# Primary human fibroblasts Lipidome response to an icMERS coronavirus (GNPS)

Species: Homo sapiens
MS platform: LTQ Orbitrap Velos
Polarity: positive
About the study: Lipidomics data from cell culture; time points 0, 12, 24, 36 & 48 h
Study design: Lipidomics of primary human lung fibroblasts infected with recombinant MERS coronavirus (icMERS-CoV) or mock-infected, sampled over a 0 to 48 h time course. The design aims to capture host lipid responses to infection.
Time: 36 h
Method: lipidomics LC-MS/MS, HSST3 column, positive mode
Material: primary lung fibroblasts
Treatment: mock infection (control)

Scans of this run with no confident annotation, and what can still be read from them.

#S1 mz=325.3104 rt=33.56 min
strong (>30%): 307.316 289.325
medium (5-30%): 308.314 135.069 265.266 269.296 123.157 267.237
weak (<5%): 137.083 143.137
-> Composition C21H41O2+; not identified further. This scan alone may not settle the call. Much of the strong signal is not assigned to this ion.

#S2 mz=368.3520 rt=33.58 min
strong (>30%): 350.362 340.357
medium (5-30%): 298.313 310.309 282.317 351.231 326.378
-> Composition C23H46NO2+; not identified further. This scan alone may not settle the call.

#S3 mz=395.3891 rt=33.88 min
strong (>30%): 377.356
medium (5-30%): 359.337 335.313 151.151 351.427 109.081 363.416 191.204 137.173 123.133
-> Composition C26H51O2+; not identified further. This scan alone may not settle the call. Much of the strong signal is not assigned to this ion.
